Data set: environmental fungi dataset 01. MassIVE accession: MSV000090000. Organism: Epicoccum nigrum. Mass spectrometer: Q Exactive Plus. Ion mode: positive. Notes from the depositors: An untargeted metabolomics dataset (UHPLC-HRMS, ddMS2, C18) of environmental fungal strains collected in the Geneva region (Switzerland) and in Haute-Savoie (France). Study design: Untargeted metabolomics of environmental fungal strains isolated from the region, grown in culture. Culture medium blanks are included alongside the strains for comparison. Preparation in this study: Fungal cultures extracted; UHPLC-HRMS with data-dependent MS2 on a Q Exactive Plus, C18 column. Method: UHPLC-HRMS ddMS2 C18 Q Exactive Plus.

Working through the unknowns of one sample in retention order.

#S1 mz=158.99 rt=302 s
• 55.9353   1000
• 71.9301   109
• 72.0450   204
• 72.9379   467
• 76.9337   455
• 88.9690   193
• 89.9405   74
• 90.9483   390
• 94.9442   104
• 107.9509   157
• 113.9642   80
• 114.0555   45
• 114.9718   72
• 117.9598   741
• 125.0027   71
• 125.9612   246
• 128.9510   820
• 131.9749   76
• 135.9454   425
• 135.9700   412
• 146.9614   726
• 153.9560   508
Likely inorganic or metal-containing ion.

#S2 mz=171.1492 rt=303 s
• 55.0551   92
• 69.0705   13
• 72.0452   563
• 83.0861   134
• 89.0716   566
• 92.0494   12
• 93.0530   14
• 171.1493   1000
Fragments with one fitting formula: 89.0716 C3H9N2O+, 83.0861 C6H11+. No confident formula. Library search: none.

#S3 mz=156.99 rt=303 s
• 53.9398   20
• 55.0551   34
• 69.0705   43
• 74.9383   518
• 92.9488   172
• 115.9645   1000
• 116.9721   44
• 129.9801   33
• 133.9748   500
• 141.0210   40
Likely inorganic or metal-containing ion.

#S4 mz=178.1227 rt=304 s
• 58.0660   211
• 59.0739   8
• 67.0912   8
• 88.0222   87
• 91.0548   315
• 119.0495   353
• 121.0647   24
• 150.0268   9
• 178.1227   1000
Fragments with one fitting formula: 121.0647 C8H9O+, 91.0548 C7H7+. No confident formula. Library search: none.

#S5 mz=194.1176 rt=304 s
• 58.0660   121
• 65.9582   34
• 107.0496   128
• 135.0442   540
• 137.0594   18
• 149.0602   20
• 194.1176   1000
Fragments with one fitting formula: 107.0496 C7H7O+. No confident formula. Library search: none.

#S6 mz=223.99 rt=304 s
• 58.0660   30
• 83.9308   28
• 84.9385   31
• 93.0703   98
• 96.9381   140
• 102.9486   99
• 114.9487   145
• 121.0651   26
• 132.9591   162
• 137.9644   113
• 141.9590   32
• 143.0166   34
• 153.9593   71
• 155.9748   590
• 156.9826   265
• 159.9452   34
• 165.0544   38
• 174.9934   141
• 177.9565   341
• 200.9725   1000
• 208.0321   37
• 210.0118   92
Likely inorganic or metal-containing ion.

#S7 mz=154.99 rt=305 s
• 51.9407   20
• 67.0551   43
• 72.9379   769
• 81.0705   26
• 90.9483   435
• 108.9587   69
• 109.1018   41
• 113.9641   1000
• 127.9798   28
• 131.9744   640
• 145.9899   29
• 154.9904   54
Likely inorganic or metal-containing ion.

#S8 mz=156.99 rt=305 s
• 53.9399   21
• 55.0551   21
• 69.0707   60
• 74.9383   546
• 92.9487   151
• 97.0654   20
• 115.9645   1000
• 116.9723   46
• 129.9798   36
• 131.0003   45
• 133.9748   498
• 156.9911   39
Likely inorganic or metal-containing ion.

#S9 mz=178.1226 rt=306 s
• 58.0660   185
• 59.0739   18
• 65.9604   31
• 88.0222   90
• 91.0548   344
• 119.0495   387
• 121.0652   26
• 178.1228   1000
Fragments with one fitting formula: 121.0652 C8H9O+, 91.0548 C7H7+. No confident formula. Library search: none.

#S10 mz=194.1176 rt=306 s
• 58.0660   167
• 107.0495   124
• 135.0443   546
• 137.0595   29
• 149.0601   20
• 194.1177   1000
Fragments with one fitting formula: 107.0495 C7H7O+. No confident formula. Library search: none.

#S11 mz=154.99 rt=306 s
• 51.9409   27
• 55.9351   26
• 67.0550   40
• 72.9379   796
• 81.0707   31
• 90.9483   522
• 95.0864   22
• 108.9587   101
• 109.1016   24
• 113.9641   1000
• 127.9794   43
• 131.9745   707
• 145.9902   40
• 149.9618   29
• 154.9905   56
Likely inorganic or metal-containing ion.

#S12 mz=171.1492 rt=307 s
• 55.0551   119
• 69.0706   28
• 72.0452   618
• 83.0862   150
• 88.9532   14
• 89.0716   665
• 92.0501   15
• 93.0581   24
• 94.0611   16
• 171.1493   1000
Fragments with one fitting formula: 89.0716 C3H9N2O+, 83.0862 C6H11+. No confident formula. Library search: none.

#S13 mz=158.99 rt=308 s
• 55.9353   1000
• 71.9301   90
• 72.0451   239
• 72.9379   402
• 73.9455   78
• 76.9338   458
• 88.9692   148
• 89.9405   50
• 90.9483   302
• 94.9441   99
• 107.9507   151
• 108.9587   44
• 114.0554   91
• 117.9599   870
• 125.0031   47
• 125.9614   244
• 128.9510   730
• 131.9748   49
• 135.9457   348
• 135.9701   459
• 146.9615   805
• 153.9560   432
Likely inorganic or metal-containing ion.

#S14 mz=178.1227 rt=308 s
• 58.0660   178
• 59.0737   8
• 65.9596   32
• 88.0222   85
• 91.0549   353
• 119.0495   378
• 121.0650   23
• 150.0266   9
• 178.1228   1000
Fragments with one fitting formula: 121.0650 C8H9O+, 91.0549 C7H7+. No confident formula. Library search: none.

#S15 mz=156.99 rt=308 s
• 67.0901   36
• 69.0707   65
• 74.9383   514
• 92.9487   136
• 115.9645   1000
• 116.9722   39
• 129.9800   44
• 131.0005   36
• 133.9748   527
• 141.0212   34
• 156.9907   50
Likely inorganic or metal-containing ion.

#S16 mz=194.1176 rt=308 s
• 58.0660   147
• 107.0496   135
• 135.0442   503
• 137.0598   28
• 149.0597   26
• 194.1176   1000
Fragments with one fitting formula: 107.0496 C7H7O+. No confident formula. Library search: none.

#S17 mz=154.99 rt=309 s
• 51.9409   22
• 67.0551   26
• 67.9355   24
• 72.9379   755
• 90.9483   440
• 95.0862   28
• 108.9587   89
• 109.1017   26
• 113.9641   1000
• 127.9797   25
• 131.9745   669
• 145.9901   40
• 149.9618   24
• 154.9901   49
Likely inorganic or metal-containing ion.

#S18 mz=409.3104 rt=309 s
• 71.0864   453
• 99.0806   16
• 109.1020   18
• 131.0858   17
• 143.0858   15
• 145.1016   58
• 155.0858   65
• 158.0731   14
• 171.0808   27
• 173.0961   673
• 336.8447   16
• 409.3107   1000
Fragments with one fitting formula: 173.0961 C12H13O+, 155.0858 C12H11+, 145.1016 C11H13+. No confident formula. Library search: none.

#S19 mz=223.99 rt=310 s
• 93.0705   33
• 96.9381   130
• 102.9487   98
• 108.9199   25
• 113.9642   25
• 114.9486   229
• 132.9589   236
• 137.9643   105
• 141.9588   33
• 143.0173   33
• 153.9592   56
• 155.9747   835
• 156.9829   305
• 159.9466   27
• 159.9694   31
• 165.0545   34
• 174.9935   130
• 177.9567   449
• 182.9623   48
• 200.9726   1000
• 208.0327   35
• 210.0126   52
Likely inorganic or metal-containing ion.

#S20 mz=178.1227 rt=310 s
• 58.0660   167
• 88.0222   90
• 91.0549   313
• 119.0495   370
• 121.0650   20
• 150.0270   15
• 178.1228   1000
Fragments with one fitting formula: 121.0650 C8H9O+, 91.0549 C7H7+. No confident formula. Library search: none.

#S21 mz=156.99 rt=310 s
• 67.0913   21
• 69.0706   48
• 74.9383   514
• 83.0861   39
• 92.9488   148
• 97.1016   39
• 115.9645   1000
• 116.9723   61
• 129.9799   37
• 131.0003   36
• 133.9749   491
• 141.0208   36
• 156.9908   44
Likely inorganic or metal-containing ion.

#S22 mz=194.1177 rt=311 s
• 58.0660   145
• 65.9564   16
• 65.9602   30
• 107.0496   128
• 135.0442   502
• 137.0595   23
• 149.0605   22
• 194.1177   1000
Fragments with one fitting formula: 107.0496 C7H7O+. No confident formula. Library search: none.
